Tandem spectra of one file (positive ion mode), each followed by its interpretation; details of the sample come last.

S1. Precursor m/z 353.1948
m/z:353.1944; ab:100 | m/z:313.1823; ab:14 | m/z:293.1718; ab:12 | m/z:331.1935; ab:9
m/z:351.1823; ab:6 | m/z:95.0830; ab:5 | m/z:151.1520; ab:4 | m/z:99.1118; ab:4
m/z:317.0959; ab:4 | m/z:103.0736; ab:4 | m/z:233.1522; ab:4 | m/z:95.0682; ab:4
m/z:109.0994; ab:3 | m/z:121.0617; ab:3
Ion formula probably C17H30NaO6+. A better scan would help confirm this. Retention 331 s.

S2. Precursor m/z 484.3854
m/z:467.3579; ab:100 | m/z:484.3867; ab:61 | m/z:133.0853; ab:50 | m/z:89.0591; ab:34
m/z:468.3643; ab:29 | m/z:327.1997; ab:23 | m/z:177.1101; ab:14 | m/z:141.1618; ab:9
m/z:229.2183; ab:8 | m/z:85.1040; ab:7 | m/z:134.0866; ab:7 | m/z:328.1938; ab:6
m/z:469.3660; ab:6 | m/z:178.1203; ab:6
Likely formula C24H50O8 ([M+NH4]+, ion C24H54NO8+). A better scan would help confirm this. (p = 0.70). Retention 352 s.
Fragment ions: 89.0591 C4H9O2+ | 133.0853 C6H13O3+ | 327.1997 C14H31O8+ | 467.3579 C24H51O8+ | 484.3867 C24H54NO8+ precursor
Chance of each structure for C24H50O8 [M+NH4]+: CCCCCCCCCCOCCOCCOCCOCCOCCOCCOCCO: 24% | CCCCCCCCCCC(O)COCCOCCOCCOCCOCCOCCO: 4% | other: 72%

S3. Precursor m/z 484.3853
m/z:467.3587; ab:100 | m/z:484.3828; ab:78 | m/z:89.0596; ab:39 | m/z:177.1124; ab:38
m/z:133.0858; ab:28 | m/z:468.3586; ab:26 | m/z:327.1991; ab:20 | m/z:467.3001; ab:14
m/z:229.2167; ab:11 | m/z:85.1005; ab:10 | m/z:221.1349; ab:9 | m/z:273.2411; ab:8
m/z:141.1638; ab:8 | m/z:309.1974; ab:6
[M+NH4]+ of C24H50O8; a weak lead is CCCCCCCCCCOCCOCCOCCOCCOCCOCCOCCO or something close to it. (p = 0.56). Retention 353 s.
Fragment ions: 85.1005 C6H13+ | 89.0596 C4H9O2+ | 133.0858 C6H13O3+ | 141.1638 C10H21+ | 177.1124 C8H17O4+ | 229.2167 C14H29O2+ | 327.1991 C14H31O8+ | 467.3587 C24H51O8+ | 484.3828 C24H54NO8+ precursor
Chance of each structure for C24H50O8 [M+NH4]+: CCCCCCCCCCOCCOCCOCCOCCOCCOCCOCCO: 56% | CC(C)CCCCCCCOCCOCCOCCOCCOCCOCCOCCO: 6% | other: 38%

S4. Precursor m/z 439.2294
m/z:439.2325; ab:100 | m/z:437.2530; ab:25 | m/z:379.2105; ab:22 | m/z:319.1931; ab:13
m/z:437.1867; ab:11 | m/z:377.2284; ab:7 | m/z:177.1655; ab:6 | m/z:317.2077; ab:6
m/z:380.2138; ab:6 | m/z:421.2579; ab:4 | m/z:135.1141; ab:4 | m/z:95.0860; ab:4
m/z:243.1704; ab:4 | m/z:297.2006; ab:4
Ion formula probably C21H36NaO8+. Retention 340 s.

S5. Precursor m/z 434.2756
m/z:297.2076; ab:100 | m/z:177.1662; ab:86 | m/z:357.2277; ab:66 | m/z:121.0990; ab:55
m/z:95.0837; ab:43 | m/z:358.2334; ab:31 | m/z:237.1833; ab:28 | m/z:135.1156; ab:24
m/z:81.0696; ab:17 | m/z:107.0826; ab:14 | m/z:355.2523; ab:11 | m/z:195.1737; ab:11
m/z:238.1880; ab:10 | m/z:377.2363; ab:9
Composition C21H40NO8+; not identified further. A better scan would help confirm this. (p = 0.94). Retention 342 s.
Fragment ions: 81.0696 C6H9+ | 135.1156 C10H15+ | 195.1737 C13H23O+ | 237.1833 C15H25O2+ | 297.2076 C20H27NO+• | 357.2277 C19H33O6+

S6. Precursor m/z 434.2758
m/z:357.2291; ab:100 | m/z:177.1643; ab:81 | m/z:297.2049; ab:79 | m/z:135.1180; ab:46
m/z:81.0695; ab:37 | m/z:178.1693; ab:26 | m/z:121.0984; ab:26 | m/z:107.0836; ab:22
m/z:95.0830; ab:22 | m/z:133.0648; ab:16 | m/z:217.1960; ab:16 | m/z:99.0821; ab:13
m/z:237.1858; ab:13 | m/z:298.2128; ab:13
Composition C21H40NO8+; not identified further. A better scan would help confirm this. Retention 341 s.

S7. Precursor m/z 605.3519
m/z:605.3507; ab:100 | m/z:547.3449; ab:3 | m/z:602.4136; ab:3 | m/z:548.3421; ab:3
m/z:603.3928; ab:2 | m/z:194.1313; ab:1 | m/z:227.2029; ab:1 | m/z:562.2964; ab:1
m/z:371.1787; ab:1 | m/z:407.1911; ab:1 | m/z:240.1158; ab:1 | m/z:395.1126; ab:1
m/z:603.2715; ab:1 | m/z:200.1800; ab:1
Composition C28H54NaO12+; not identified further. A better scan would help confirm this. Retention 338 s.

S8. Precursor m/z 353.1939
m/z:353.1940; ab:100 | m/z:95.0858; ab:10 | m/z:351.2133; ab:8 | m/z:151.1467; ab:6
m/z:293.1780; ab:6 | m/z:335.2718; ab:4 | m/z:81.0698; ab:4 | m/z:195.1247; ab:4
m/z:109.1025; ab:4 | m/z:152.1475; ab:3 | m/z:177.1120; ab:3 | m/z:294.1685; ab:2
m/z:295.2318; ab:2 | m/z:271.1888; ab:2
Ion formula probably C17H30NaO6+. A better scan would help confirm this. Retention 346 s.

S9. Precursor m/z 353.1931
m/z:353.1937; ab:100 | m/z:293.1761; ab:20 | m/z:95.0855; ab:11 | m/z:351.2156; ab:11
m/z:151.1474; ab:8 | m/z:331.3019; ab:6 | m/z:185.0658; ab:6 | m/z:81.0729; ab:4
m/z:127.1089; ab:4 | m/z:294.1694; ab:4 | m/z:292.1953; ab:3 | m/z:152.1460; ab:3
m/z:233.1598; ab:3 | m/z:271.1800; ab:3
Ion formula probably C17H30NaO6+. A better scan would help confirm this. Retention 344 s.

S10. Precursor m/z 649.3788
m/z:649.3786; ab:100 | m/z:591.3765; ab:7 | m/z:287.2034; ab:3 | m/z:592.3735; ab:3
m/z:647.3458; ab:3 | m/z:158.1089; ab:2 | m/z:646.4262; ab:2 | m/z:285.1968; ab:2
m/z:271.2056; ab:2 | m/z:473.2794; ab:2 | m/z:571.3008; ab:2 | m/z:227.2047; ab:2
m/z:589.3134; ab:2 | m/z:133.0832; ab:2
Ion formula probably C30H58NaO13+. A better scan would help confirm this. Retention 338 s.

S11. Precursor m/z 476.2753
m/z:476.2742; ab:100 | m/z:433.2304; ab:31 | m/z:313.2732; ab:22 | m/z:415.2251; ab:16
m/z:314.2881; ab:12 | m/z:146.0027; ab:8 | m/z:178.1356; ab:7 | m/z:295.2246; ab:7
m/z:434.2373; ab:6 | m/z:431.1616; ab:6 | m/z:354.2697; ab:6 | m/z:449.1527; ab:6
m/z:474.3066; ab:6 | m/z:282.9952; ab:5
Tentatively the lipid LPE 16:0 (C21H44NO7P, [M+Na]+). Retention 347 s.

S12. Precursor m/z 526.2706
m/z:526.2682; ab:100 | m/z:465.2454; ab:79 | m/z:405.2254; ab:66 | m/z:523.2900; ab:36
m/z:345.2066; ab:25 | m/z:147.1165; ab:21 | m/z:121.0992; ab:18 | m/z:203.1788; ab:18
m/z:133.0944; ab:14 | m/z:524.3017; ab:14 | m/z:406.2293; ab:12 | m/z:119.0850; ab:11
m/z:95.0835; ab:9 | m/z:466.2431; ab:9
Small ions: 147.1165 C11H15+, 119.0850 C9H11+. Retention 350 s.

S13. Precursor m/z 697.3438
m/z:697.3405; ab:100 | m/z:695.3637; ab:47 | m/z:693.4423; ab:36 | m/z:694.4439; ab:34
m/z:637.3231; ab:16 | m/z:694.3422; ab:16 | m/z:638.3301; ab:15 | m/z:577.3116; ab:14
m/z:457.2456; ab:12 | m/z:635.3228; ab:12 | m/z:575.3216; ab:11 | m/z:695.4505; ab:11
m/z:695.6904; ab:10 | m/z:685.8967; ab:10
Ion formula probably C33H54NaO14+. A better scan would help confirm this. Retention 355 s.

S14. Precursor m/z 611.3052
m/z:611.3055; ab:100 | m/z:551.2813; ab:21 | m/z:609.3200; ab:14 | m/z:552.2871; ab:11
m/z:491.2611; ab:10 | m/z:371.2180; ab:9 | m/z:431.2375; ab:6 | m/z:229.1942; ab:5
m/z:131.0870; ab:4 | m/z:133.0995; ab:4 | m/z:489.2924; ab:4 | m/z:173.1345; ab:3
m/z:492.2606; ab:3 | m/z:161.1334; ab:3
Ion formula probably C29H48NaO12+. A better scan would help confirm this. (p = 0.86). Retention 357 s.
Fragment ions: 229.1942 C17H25+ | 371.2180 C21H32NaO4+ | 431.2375 C23H36NaO6+ | 489.2924 C21H45O12+ | 551.2813 C27H44NaO10+ | 552.2871 C27H45NaO10+• | 611.3055 C29H48NaO12+ precursor

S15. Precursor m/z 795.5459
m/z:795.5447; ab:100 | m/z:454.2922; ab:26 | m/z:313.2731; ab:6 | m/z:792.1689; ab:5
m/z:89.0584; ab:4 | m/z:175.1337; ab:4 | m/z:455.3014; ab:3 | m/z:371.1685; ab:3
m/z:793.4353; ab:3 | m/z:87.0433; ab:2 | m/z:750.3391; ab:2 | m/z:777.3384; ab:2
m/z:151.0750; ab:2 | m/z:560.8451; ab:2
Ion formula probably C39H80NaO14+. Another ion of the same compound would help confirm this. Retention 348 s.

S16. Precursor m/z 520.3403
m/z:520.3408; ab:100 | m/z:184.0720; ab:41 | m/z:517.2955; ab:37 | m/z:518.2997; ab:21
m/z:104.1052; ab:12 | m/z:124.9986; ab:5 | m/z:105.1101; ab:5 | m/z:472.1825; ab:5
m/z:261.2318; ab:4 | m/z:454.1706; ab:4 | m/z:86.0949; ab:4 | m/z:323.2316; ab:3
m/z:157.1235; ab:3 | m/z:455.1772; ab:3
Composition C26H51NO7P+; not identified further. A better scan would help confirm this. Retention 339 s.

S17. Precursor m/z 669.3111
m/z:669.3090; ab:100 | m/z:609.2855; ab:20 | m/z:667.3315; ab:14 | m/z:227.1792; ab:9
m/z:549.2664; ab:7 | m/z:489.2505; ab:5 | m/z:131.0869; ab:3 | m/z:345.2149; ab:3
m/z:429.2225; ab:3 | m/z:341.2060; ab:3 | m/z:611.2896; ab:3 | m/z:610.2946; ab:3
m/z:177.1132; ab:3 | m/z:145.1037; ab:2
Ion formula probably C31H50NaO14+. A better scan would help confirm this. (p = 0.82). Retention 345 s.
Fragment ions: 227.1792 C17H23+ | 341.2060 C20H30NaO3+ | 429.2225 C23H34NaO6+ | 489.2505 C20H41O13+ | 609.2855 C29H46NaO12+ | 669.3090 C31H50NaO14+ precursor

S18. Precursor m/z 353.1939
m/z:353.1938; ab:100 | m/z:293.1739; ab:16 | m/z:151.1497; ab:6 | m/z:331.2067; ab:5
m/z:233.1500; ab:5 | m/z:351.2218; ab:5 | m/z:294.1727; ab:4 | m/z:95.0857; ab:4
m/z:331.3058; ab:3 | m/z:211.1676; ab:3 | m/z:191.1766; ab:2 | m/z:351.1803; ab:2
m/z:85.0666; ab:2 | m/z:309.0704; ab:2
Ion formula probably C17H30NaO6+. Retention 332 s.

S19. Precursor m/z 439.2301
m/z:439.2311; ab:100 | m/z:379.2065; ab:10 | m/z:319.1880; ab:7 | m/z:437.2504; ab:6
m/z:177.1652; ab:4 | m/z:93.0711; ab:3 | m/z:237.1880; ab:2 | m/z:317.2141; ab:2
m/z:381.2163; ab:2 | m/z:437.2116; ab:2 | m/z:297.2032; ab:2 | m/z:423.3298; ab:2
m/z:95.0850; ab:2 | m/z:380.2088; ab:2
Ion formula probably C21H36NaO8+. Retention 343 s.

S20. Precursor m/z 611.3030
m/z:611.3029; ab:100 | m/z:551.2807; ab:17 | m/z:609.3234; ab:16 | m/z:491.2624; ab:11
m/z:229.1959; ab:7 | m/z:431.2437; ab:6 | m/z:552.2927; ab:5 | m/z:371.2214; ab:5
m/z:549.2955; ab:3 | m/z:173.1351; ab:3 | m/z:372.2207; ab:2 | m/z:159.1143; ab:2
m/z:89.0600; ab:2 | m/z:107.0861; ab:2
Ion formula probably C29H48NaO12+. A better scan would help confirm this. (p = 0.81). Retention 357 s.
Fragment ions: 89.0600 C4H9O2+ | 107.0861 C8H11+ | 229.1959 C17H25+ | 551.2807 C27H44NaO10+ | 611.3029 C29H48NaO12+ precursor

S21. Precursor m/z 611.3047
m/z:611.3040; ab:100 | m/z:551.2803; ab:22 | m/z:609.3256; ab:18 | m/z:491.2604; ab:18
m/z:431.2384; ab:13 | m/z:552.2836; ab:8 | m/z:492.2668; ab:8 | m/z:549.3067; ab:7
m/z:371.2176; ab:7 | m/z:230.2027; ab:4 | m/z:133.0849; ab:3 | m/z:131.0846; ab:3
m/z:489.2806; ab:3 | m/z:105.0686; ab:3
Ion formula probably C29H48NaO12+. A better scan would help confirm this. (p = 0.86). Retention 356 s.
Fragment ions: 131.0846 C10H11+ | 133.0849 C6H13O3+ | 230.2027 C17H26+• | 371.2176 C21H32NaO4+ | 431.2384 C23H36NaO6+ | 489.2806 C26H42NaO7+ | 492.2668 C25H41NaO8+• | 551.2803 C27H44NaO10+ | 611.3040 C29H48NaO12+ precursor

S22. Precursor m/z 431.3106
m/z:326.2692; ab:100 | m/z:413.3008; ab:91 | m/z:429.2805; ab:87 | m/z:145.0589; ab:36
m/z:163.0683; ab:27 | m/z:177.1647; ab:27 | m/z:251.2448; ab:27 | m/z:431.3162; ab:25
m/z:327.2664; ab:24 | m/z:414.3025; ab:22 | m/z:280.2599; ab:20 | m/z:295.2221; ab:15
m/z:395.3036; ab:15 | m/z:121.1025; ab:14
Composition C22H43N2O6+; not identified further. A better scan would help confirm this. Retention 356 s.

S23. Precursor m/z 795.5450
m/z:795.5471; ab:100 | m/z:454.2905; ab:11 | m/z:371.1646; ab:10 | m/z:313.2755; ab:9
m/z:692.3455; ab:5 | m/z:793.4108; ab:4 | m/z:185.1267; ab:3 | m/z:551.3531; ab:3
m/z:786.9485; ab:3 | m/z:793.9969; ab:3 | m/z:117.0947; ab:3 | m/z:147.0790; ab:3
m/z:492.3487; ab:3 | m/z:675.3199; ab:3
Ion formula probably C39H80NaO14+. Another ion of the same compound would help confirm this. Retention 347 s.

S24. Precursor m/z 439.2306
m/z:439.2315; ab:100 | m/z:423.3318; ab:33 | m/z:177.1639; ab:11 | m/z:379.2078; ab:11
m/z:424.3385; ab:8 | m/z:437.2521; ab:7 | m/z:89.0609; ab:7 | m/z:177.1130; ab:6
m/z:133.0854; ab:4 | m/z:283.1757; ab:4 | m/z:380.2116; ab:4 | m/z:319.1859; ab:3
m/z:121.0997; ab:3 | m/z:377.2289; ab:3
Ion formula probably C21H36NaO8+. A better scan would help confirm this. Retention 354 s.

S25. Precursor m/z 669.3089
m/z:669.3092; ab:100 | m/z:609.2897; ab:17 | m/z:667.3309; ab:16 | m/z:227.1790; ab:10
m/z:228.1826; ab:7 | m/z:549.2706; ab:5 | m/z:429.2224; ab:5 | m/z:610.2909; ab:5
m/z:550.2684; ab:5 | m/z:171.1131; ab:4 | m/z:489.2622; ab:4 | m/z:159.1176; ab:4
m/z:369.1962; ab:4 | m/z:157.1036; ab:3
Ion formula probably C31H50NaO14+. (p = 0.71). Retention 344 s.
Fragment ions: 227.1790 C17H23+ | 429.2224 C23H34NaO6+ | 549.2706 C29H41O10+ | 669.3092 C31H50NaO14+ precursor

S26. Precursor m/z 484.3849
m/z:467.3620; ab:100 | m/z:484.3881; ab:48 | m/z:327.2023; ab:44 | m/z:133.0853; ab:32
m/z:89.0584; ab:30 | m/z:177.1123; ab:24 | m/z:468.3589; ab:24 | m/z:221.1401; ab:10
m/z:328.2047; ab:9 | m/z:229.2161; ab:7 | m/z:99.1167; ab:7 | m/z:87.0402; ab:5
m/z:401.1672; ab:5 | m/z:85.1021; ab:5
Ion formula probably C24H54NO8+. A better scan would help confirm this. Retention 352 s.

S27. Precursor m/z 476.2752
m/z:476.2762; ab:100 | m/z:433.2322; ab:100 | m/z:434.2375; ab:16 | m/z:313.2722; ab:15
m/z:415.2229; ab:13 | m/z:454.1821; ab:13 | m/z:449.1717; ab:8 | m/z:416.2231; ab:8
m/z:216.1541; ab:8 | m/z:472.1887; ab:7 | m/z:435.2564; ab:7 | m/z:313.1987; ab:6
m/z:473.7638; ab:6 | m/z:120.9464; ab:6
Tentatively the lipid LPE 16:0 (C21H44NO7P, [M+Na]+). (p = 0.60). Retention 348 s.
Fragment ions: 313.2722 C19H37O3+ | 415.2229 C19H37NaO6P+ | 433.2322 C19H39NaO7P+ | 476.2762 C21H44NNaO7P+ precursor

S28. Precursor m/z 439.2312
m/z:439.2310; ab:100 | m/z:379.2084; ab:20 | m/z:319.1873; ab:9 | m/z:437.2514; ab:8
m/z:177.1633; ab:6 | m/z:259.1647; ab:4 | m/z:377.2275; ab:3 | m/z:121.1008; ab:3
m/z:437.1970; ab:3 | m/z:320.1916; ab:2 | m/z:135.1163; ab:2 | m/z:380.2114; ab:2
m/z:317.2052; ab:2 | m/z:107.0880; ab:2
Ion formula probably C21H36NaO8+. A better scan would help confirm this. (p = 0.82). Retention 341 s.
Fragment ions: 121.1008 C9H13+ | 135.1163 C10H15+ | 177.1633 C13H21+ | 319.1873 C17H28NaO4+ | 377.2275 C20H34NaO5+ | 379.2084 C19H32NaO6+ | 439.2310 C21H36NaO8+ precursor

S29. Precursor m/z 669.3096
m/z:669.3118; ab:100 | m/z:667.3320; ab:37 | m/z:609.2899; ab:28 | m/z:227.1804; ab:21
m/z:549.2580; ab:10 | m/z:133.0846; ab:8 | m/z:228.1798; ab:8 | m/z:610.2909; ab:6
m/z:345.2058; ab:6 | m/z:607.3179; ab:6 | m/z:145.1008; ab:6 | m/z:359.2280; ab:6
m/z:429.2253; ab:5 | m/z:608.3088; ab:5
Ion formula probably C31H50NaO14+. A better scan would help confirm this. Retention 343 s.

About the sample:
Species: Homo sapiens
Instrument: maXis impact HD
Run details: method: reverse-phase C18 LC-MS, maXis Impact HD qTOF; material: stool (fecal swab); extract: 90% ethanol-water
Data set: American Gut Phase 1 - Metabolomics
